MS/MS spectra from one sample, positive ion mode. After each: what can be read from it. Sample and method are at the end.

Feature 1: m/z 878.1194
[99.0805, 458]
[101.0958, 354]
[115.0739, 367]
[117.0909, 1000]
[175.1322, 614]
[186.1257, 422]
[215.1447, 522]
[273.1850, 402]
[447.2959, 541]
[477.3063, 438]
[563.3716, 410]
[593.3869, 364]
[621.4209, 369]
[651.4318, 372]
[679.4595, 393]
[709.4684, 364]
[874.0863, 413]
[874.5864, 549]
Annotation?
By mass alone: 117.0909 C6H13O2+, 101.0958 C6H13O+, 99.0805 C6H11O+. tR 512 s.

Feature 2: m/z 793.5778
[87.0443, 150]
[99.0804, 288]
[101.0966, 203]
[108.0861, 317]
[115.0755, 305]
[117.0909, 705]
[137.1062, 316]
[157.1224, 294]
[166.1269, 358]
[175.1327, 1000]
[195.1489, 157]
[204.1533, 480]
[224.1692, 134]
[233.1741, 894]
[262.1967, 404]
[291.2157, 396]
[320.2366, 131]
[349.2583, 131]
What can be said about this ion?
By mass alone: 157.1224 C9H17O2+, 117.0909 C6H13O2+, 115.0755 C6H11O2+, 99.0804 C6H11O+, 87.0443 C4H7O2+. tR 508 s.

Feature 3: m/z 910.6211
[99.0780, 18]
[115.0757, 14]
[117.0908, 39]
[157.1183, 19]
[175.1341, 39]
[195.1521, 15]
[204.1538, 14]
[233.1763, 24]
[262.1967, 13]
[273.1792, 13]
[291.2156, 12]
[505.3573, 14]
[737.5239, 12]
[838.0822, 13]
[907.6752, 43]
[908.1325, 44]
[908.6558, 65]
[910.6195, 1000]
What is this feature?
By mass alone: 117.0908 C6H13O2+, 115.0757 C6H11O2+. tR 509 s.

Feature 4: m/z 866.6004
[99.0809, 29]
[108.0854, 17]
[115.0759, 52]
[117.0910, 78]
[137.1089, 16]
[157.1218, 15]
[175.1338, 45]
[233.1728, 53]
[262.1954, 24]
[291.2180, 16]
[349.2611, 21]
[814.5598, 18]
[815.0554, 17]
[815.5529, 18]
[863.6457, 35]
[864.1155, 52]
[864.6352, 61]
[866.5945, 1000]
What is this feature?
By mass alone: 157.1218 C9H17O2+, 117.0910 C6H13O2+, 99.0809 C6H11O+. tR 511 s.

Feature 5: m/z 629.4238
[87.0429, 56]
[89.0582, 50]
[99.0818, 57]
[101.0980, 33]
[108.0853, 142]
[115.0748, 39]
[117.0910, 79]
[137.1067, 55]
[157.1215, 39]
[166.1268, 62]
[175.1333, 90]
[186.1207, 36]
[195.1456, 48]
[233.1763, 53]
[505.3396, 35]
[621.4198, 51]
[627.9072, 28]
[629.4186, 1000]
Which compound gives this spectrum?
By mass alone: 137.1067 C8H13N2+, 117.0910 C6H13O2+. tR 507 s.

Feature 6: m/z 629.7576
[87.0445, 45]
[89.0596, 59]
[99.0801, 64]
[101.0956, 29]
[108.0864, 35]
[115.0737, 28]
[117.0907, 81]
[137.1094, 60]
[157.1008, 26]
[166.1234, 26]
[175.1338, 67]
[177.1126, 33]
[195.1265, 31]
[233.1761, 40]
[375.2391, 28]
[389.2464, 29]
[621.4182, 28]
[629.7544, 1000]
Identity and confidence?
By mass alone: 157.1008 C12H13+, 117.0907 C6H13O2+, 101.0956 C6H13O+, 99.0801 C6H11O+, 89.0596 C4H9O2+, 87.0445 C4H7O2+. Often a marker: 89.0596 (polyethylene glycol unit); isomers are possible. tR 507 s.

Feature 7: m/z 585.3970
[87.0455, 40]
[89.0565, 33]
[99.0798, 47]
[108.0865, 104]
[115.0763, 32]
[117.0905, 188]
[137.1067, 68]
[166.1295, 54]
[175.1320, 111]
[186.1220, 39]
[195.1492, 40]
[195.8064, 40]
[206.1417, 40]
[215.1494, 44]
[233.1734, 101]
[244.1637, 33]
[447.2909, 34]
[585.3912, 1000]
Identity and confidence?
By mass alone: 137.1067 C8H13N2+, 117.0905 C6H13O2+. tR 513 s.

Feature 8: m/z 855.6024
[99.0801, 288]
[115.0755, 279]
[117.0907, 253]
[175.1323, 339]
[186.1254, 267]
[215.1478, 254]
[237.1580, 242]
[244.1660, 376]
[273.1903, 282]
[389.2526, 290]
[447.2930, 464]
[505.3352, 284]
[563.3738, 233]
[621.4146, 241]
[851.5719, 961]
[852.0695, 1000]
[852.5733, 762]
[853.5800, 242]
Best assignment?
By mass alone: 117.0907 C6H13O2+, 115.0755 C6H11O2+, 99.0801 C6H11O+. tR 511 s.

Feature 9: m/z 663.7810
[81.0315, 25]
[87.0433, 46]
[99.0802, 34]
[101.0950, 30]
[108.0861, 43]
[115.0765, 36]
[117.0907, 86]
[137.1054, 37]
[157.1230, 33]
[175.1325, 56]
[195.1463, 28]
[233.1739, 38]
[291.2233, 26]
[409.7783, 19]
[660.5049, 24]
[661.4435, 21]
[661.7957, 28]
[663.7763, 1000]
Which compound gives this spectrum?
By mass alone: 117.0907 C6H13O2+, 99.0802 C6H11O+, 87.0433 C4H7O2+. tR 514 s.

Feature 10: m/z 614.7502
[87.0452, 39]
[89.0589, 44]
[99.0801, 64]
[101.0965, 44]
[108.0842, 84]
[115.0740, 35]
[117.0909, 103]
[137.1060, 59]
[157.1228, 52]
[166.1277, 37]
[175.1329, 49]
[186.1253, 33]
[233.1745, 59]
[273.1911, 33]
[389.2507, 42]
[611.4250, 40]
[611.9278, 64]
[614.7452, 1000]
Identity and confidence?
By mass alone: 117.0909 C6H13O2+, 101.0965 C6H13O+, 99.0801 C6H11O+, 89.0589 C4H9O2+. Often a marker: 89.0589 (polyethylene glycol unit); isomers are possible. tR 507 s.

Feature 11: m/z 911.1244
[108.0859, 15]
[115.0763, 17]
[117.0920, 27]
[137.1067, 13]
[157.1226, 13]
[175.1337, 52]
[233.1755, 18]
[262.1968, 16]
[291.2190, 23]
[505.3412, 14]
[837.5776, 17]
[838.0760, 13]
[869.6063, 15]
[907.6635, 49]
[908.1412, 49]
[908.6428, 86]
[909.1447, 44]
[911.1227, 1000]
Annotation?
By mass alone: 157.1226 C9H17O2+, 137.1067 C8H13N2+. tR 508 s.

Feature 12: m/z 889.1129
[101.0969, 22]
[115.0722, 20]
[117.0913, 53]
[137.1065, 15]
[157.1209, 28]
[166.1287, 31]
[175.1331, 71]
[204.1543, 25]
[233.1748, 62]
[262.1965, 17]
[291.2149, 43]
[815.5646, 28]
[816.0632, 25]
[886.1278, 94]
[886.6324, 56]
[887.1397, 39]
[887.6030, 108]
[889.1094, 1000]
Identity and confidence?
By mass alone: 137.1065 C8H13N2+, 117.0913 C6H13O2+. tR 509 s.

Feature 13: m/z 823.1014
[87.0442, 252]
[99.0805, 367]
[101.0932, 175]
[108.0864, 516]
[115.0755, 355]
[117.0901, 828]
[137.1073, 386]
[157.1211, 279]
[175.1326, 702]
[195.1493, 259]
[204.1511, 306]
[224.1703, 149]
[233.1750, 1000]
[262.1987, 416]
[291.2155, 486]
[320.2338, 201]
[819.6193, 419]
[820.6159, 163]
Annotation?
By mass alone: 137.1073 C8H13N2+, 115.0755 C6H11O2+, 99.0805 C6H11O+, 87.0442 C4H7O2+. tR 516 s.

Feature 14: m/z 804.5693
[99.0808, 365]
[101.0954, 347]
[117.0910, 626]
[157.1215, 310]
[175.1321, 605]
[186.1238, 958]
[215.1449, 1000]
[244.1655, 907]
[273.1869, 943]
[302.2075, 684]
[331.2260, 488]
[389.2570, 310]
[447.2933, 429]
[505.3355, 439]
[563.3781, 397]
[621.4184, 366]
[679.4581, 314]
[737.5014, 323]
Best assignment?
By mass alone: 117.0910 C6H13O2+, 99.0808 C6H11O+. tR 507 s.

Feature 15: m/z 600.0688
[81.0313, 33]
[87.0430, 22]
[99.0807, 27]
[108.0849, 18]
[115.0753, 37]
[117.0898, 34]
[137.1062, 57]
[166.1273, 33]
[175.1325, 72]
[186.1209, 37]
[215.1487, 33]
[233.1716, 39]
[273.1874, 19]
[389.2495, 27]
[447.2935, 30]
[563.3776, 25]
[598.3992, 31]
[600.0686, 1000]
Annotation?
By mass alone: 137.1062 C8H13N2+, 115.0753 C6H11O2+, 99.0807 C6H11O+. tR 513 s.

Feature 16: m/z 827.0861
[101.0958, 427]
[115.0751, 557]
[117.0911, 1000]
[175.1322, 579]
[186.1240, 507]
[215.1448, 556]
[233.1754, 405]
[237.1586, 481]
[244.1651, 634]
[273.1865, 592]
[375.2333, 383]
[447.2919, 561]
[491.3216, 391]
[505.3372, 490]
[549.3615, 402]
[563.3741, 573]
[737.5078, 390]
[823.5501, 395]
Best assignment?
By mass alone: 117.0911 C6H13O2+, 115.0751 C6H11O2+, 101.0958 C6H13O+. tR 506 s.

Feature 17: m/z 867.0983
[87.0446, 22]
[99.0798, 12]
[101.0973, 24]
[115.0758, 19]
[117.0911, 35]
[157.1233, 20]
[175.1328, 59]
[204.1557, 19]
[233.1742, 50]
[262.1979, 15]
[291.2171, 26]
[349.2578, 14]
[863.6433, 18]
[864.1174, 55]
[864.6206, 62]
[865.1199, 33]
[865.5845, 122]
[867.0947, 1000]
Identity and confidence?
By mass alone: 117.0911 C6H13O2+, 115.0758 C6H11O2+. tR 512 s.

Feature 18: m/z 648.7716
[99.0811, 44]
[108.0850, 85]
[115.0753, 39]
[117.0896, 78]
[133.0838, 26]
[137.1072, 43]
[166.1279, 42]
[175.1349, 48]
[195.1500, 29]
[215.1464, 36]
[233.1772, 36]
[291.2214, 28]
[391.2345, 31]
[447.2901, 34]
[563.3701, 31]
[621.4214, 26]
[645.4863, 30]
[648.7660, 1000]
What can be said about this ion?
By mass alone: 137.1072 C8H13N2+, 115.0753 C6H11O2+. tR 516 s.

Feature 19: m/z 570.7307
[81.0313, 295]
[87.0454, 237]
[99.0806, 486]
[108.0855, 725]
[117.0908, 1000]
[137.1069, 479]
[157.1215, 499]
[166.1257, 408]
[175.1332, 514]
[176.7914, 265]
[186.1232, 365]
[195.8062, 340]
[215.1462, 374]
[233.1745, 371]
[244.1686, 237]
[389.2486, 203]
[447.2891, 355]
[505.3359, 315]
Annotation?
By mass alone: 137.1069 C8H13N2+, 117.0908 C6H13O2+, 99.0806 C6H11O+. tR 516 s.

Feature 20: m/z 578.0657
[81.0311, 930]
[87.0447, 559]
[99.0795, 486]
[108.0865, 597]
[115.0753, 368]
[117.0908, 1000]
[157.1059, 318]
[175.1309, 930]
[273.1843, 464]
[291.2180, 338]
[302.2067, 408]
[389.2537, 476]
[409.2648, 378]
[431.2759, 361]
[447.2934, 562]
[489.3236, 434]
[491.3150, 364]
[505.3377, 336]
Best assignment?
By mass alone: 117.0908 C6H13O2+, 115.0753 C6H11O2+. tR 514 s.

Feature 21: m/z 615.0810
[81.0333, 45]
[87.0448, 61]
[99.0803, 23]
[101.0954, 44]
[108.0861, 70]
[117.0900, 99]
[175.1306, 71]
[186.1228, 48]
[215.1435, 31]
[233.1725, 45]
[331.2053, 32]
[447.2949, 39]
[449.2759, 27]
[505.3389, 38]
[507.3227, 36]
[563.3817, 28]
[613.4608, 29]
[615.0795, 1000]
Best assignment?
By mass alone: 99.0803 C6H11O+, 81.0333 C5H5O+. tR 509 s.

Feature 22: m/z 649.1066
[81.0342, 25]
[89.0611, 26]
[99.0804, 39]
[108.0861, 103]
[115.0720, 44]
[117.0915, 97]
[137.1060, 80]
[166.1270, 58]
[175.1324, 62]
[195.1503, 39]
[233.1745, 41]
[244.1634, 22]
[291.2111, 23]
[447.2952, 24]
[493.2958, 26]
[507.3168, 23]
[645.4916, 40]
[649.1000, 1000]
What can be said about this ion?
By mass alone: 99.0804 C6H11O+. tR 515 s.

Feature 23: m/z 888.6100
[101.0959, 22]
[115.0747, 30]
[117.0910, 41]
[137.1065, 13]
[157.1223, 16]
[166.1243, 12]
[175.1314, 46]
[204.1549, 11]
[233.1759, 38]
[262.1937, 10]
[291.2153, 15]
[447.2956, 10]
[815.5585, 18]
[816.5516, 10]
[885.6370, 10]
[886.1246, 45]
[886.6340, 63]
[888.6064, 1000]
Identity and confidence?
By mass alone: 157.1223 C9H17O2+, 137.1065 C8H13N2+, 117.0910 C6H13O2+, 101.0959 C6H13O+. tR 510 s.

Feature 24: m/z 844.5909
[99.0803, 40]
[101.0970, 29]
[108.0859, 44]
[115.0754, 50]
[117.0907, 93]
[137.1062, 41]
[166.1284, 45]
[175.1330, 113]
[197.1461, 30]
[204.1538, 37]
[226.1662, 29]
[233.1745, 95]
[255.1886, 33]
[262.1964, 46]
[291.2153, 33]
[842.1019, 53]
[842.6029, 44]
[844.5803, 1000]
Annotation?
By mass alone: 137.1062 C8H13N2+, 117.0907 C6H13O2+, 115.0754 C6H11O2+, 99.0803 C6H11O+. tR 515 s.

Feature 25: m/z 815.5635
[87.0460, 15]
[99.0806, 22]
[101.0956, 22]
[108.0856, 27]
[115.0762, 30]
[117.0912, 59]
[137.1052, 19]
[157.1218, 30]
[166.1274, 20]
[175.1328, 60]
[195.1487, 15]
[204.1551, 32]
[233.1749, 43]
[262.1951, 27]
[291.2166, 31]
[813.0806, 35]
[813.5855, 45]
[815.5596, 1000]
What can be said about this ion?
By mass alone: 157.1218 C9H17O2+, 117.0912 C6H13O2+, 101.0956 C6H13O+, 99.0806 C6H11O+. tR 506 s.
